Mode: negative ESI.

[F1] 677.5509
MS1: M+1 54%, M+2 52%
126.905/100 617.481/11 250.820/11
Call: Likely inorganic or metal-containing ion. This scan alone may not settle the call. Estimated probability 0.78. Retention time: 608 s.

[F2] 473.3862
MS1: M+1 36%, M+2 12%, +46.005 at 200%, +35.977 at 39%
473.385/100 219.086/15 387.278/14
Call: Best ion formula, uncertain: C27H53O6-. This ion alone may not settle the call. Retention time: 609 s.

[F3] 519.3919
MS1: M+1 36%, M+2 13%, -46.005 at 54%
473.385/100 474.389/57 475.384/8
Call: The ion is C28H55O8-. This scan alone may not settle the call. Estimated probability 0.92. Retention time: 610 s.
Peak assignments: 473.385 C27H53O6- (CH2O2 lost)

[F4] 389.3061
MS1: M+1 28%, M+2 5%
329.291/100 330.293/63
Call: Best ion formula, uncertain: C25H41O3-. This scan alone may not settle the call. Some main peaks are unassigned, so the spectrum may be mixed. Retention time: 613 s.

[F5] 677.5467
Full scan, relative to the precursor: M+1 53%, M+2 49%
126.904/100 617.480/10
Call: Likely inorganic or metal-containing ion. This scan alone may not settle the call. Estimated probability 0.78. Retention time: 614 s.

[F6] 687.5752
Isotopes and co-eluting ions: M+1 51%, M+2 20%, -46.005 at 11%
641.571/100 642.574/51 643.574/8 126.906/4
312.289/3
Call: Likely inorganic or metal-containing ion. Estimated probability 0.80. Retention time: 616 s.

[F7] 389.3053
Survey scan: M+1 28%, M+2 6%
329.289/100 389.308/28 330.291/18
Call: The ion is C25H41O3-. This scan alone may not settle the call. Some main peaks are unassigned, so the spectrum may be mixed. Retention time: 616 s.

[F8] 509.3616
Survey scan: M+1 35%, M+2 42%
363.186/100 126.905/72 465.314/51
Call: Best ion formula, uncertain: C27H54ClO6-. This ion alone may not settle the call. Some main peaks are unassigned, so the spectrum may be mixed. Retention time: 617 s.

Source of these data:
Organism or sample type: Asparagopsis taxiformis
Instrument: Bruker timsTOF
Study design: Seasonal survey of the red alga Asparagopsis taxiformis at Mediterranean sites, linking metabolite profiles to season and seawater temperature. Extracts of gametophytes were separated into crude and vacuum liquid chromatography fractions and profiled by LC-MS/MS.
Run details: time: Winter; extract: crude extract; sampling year: 2021; material: gametophyte thalli
Dataset: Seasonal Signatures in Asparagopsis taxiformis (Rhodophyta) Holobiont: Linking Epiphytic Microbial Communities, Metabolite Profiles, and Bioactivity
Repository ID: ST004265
